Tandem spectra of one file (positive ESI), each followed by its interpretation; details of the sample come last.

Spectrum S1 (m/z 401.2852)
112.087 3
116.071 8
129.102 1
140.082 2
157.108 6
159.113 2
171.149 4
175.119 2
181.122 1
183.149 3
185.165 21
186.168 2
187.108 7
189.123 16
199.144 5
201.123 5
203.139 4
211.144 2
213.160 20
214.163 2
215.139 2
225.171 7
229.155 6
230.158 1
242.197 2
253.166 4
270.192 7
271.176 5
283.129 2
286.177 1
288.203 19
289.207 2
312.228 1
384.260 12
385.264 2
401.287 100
[M+H]+ of C18H36N6O4; a weak lead is Arg-Ile-Leu, CCC(C)C(NC(=O)C(N)CCCN=C(N)N)C(=O)NC(CC(C)C)C(=O)O or something close to it. (p = 0.51). Observed at 118 s.
Peak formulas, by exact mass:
  112.087 = C5H10N3+
  116.071 = C5H10NO2+
  129.102 = C6H13N2O+
  140.082 = C6H10N3O+
  157.108 = C6H13N4O+
  159.113 = C7H15N2O2+
  171.149 = C9H19N2O+
  175.119 = C6H15N4O2+
  181.122 = C11H17O2+
  183.149 = C10H19N2O+
  185.165 = C10H21N2O+
  187.108 = C8H15N2O3+
  189.123 = C8H17N2O3+
  199.144 = C10H19N2O2+
  201.123 = C9H17N2O3+
  203.139 = C9H19N2O3+
  211.144 = C11H19N2O2+
  213.160 = C11H21N2O2+
  215.139 = C10H19N2O3+
  225.171 = C11H21N4O+
  229.155 = C11H21N2O3+
  242.197 = C11H24N5O+
  253.166 = C12H21N4O2+
  270.192 = C12H24N5O2+
  271.176 = C12H23N4O3+
  286.177 = C13H24N3O4+
  288.203 = C12H26N5O3+
  312.228 = C16H30N3O3+
  384.260 = C18H34N5O4+
  401.287 = precursor

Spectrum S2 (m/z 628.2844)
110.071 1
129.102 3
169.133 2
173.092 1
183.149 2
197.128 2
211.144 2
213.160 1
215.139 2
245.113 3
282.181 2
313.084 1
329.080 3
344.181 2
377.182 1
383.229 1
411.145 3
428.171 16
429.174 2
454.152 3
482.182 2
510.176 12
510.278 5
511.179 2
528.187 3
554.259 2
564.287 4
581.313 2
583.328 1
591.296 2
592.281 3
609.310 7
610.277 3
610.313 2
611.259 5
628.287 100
Neutral losses: NH3 to 611.259. Low-mass fragments fit 173.092 C7H13N2O3+, 169.133 C9H17N2O+, 129.102 C6H13N2O+, 110.071 C5H8N3+. Observed at 110 s.

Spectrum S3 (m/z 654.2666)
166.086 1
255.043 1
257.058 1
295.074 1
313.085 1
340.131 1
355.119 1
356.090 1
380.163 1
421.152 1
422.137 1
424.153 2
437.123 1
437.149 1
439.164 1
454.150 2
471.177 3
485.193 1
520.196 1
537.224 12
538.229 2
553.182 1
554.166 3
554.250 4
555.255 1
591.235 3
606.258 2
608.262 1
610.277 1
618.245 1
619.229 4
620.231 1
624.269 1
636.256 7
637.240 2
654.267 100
Candidate ion formulas, none certain: C33H40N3O11+ (93% of fragment height). Neutral losses: NH3 to 637.240, H2O to 636.256, H2O + NH3 to 619.229, CH2O2 to 608.262. Observed at 119 s.

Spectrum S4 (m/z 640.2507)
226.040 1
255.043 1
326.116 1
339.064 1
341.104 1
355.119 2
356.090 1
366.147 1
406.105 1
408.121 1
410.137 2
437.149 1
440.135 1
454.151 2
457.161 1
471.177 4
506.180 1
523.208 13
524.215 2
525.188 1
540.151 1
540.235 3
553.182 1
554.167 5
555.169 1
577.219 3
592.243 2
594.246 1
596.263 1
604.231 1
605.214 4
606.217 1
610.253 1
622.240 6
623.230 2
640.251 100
Candidate ion formulas, none certain: C32H38N3O11+ (92% of fragment height). Neutral losses: H2O to 622.240, H2O + NH3 to 605.214, CH2O2 to 594.246. Observed at 114 s.

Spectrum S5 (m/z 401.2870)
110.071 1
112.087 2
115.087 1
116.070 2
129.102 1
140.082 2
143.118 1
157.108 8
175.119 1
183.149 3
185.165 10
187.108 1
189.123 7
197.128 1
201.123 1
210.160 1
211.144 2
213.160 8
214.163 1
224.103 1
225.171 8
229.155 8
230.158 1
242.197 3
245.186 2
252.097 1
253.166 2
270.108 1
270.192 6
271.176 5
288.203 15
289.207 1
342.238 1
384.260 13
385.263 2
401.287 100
Likely formula C18H36N6O4 ([M+H]+, ion C18H37N6O4+). This scan alone may not settle the call. (p = 0.80). Observed at 112 s.
Peak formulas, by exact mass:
  110.071 = C5H8N3+
  112.087 = C5H10N3+
  115.087 = C5H11N2O+
  116.070 = C5H10NO2+
  129.102 = C6H13N2O+
  140.082 = C6H10N3O+
  143.118 = C7H15N2O+
  157.108 = C6H13N4O+
  175.119 = C6H15N4O2+
  183.149 = C10H19N2O+
  185.165 = C10H21N2O+
  187.108 = C8H15N2O3+
  189.123 = C8H17N2O3+
  197.128 = C10H17N2O2+
  201.123 = C9H17N2O3+
  210.160 = C11H20N3O+
  211.144 = C11H19N2O2+
  213.160 = C11H21N2O2+
  225.171 = C11H21N4O+
  229.155 = C11H21N2O3+
  242.197 = C11H24N5O+
  245.186 = C12H25N2O3+
  253.166 = C12H21N4O2+
  270.192 = C12H24N5O2+
  271.176 = C12H23N4O3+
  288.203 = C12H26N5O3+
  342.238 = C17H32N3O4+
  384.260 = C18H34N5O4+
  401.287 = precursor

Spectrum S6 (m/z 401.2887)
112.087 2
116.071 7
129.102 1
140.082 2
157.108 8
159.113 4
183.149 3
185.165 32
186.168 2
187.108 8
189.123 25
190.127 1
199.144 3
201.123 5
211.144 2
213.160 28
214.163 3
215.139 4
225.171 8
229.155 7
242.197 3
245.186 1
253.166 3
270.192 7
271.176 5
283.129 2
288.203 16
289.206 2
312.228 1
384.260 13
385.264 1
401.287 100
Candidate ion formulas, none certain: C21H38N4NaO2+ (72% of fragment height). Low-mass fragments fit 159.113 C7H15N2O2+, 157.108 C6H13N4O+, 140.082 C6H10N3O+, 116.071 C5H10NO2+, 112.087 C5H10N3+. Observed at 117 s.

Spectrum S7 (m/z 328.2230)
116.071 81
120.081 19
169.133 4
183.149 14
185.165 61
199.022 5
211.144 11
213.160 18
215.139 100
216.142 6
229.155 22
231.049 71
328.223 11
[M+H]+ of C16H29N3O4; a weak lead is Ile-Val-Pro, CCC(C)C(N)C(=O)NC(C(=O)N1CCCC1C(=O)O)C(C)C or something close to it. Class: Carboxylic acids and derivatives. (p = 0.52). Observed at 115 s.
Candidates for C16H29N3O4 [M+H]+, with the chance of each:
  0.05 Ile-Val-Pro, CCC(C)C(N)C(=O)NC(C(=O)N1CCCC1C(=O)O)C(C)C
  0.05 Leu-Val-Pro, CC(C)CC(N)C(=O)NC(C(=O)N1CCCC1C(=O)O)C(C)C
  0.04 Val-Leu-Pro, CC(C)CC(NC(=O)C(N)C(C)C)C(=O)N1CCCC1C(=O)O
  0.03 Val-Ile-Pro, CCC(C)C(NC(=O)C(N)C(C)C)C(=O)N1CCCC1C(=O)O
  0.83 not listed
Peak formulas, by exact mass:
  116.071 = C5H10NO2+
  120.081 = C8H10N+
  169.133 = C9H17N2O+
  183.149 = C10H19N2O+
  185.165 = C10H21N2O+
  211.144 = C11H19N2O2+
  213.160 = C11H21N2O2+
  215.139 = C10H19N2O3+
  229.155 = C11H21N2O3+
  328.223 = precursor

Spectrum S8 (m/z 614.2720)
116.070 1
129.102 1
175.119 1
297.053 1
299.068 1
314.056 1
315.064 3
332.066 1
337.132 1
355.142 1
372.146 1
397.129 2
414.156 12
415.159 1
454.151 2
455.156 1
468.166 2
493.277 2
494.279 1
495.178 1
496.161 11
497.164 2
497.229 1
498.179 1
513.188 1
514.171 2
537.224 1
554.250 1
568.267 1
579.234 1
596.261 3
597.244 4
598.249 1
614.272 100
Candidate ion formulas, none certain: C31H40N3O10+ (93% of fragment height). Neutral losses: H2O to 596.261, C2H4O2 to 554.250. Low-mass fragments fit 129.102 C6H13N2O+, 116.070 C5H10NO2+. Observed at 116 s.

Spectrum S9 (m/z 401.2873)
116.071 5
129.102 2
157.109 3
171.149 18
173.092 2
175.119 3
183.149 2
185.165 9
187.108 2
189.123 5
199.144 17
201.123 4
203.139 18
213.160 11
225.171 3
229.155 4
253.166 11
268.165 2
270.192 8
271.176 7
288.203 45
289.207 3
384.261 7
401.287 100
Likely isoleucylleucylarginine, CCC(C)C(N)C(=O)NC(CC(C)C)C(=O)NC(CCCN=C(N)N)C(=O)O or a close isomer (C18H36N6O4, [M+H]+). Class: Polypeptides. (p = 0.83). Observed at 123 s.
Peak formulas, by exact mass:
  116.071 = C5H10NO2+
  129.102 = C6H13N2O+
  157.109 = C6H13N4O+
  171.149 = C9H19N2O+
  173.092 = C7H13N2O3+
  175.119 = C6H15N4O2+
  183.149 = C10H19N2O+
  185.165 = C10H21N2O+
  187.108 = C8H15N2O3+
  189.123 = C8H17N2O3+
  199.144 = C10H19N2O2+
  201.123 = C9H17N2O3+
  203.139 = C9H19N2O3+
  213.160 = C11H21N2O2+
  225.171 = C11H21N4O+
  229.155 = C11H21N2O3+
  253.166 = C12H21N4O2+
  268.165 = C13H22N3O3+
  270.192 = C12H24N5O2+
  271.176 = C12H23N4O3+
  288.203 = C12H26N5O3+
  384.261 = C18H34N5O4+
  401.287 = precursor

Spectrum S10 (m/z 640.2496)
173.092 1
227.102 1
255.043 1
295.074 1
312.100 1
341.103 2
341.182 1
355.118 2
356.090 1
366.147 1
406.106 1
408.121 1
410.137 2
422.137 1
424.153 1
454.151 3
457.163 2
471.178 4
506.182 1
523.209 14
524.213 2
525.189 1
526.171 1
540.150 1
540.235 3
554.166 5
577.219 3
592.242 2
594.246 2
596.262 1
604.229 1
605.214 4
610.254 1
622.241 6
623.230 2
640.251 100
Candidate ion formulas, none certain: C32H38N3O11+ (95% of fragment height). The first would be C32H37N3O11 as [M+H]+. Assuming C32H38N3O11+: main product ions: 622.241 C32H36N3O10+, 605.214 C32H33N2O10+, 604.229 C32H34N3O9+, 596.262 C31H38N3O9+, 594.246 C31H36N3O9+, 577.219 C31H33N2O9+, 554.166 C28H28NO11+, 540.150 C27H26NO11+, 526.171 C27H28NO10+, 523.209 C28H31N2O8+, 506.182 C28H28NO8+, 454.151 C24H24NO8+, 366.147 C25H20NO2+, 356.090 C22H14NO4+, 355.118 C20H19O6+, 341.103 C19H17O6+, 227.102 C10H15N2O4+, 173.092 C7H13N2O3+. Neutral losses: H2O to 622.241, H2O + NH3 to 605.214. Observed at 120 s.

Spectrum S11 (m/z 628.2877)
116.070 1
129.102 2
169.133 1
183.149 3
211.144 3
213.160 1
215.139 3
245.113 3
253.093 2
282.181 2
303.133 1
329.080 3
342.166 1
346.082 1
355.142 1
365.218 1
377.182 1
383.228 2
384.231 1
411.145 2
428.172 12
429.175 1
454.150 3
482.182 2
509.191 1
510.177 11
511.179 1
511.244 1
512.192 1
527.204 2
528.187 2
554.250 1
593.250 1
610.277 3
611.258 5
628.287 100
Candidate ion formulas, none certain: C32H42N3O10+ (93% of fragment height). Neutral losses: H2O to 610.277, H2O + NH3 to 593.250. Low-mass fragments fit 169.133 C9H17N2O+, 129.102 C6H13N2O+, 116.070 C5H10NO2+. Observed at 109 s.

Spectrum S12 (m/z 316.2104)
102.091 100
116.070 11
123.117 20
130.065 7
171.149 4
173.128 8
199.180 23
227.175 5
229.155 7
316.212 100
Likely formula C16H29NO5 ([M+H]+, ion C16H30NO5+). This scan alone may not settle the call. (p = 0.74). Observed at 112 s.
Peak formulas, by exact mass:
  102.091 = C5H12NO+
  116.070 = C5H10NO2+
  123.117 = C9H15+
  130.065 = C9H8N+
  316.212 = precursor

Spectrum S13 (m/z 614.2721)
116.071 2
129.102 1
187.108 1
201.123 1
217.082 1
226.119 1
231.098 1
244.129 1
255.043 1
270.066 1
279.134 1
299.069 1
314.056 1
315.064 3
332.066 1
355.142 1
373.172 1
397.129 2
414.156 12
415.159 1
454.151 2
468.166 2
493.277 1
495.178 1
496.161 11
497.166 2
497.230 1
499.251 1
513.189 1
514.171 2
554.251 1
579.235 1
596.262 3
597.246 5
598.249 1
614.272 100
Candidate ion formulas, none certain: C29H37FN7O7+ (96% of fragment height); C32H36N7O6+ (89% of fragment height). Assuming C29H37FN7O7+: fragments: 597.246 C29H34FN6O7+, 596.262 C29H35FN7O6+, 579.235 C29H32FN6O6+, 554.251 C27H33FN7O5+, 514.171 C24H25FN5O7+, 513.189 C24H26FN6O6+, 496.161 C24H23FN5O6+, 495.178 C24H24FN6O5+, 454.151 C22H21FN5O5+, 373.172 C15H25N4O7+, 315.064 C13H8FN6O3+, 279.134 C14H19N2O4+, 201.123 C9H17N2O3+, 187.108 C8H15N2O3+, 129.102 C6H13N2O+, 116.071 C5H10NO2+. Neutral losses: NH3 to 597.246, H2O to 596.262. Observed at 121 s.

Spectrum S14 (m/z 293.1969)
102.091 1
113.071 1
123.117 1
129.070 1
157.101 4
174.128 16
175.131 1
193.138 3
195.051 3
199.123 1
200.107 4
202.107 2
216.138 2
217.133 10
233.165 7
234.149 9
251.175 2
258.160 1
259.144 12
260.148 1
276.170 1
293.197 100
Ion formula probably C15H25N4O2+. (p = 0.70). Observed at 120 s.
Peak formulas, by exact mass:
  102.091 = C5H12NO+
  113.071 = C5H9N2O+
  123.117 = C9H15+
  129.070 = C10H9+
  157.101 = C12H13+
  174.128 = C12H16N+
  199.123 = C13H15N2+
  200.107 = C13H14NO+
  216.138 = C14H18NO+
  217.133 = C13H17N2O+
  233.165 = C14H21N2O+
  234.149 = C14H20NO2+
  251.175 = C14H23N2O2+
  258.160 = C15H20N3O+
  276.170 = C15H22N3O2+
  293.197 = precursor

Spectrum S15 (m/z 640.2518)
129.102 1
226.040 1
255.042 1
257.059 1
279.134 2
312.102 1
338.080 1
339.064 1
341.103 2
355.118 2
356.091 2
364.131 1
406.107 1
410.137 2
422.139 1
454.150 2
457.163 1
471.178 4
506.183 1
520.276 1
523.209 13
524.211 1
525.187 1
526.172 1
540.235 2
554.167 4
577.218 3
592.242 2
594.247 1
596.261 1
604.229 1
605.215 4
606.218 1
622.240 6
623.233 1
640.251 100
Neutral losses: H2O to 622.240, H2O + NH3 to 605.215. Low-mass fragments fit 129.102 C6H13N2O+. Observed at 123 s.

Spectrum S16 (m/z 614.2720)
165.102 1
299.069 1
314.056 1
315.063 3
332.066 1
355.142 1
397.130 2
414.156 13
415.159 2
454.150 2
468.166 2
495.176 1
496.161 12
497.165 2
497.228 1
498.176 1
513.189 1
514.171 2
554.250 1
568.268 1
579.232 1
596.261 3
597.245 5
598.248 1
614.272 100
Candidate ion formulas, none certain: C31H40N3O10+ (88% of fragment height). Neutral losses: NH3 to 597.245, H2O to 596.261. Observed at 111 s.

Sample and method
Mass spectrometer: Q Exactive
Method: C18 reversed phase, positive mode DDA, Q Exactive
Run type: pooled QC
Study: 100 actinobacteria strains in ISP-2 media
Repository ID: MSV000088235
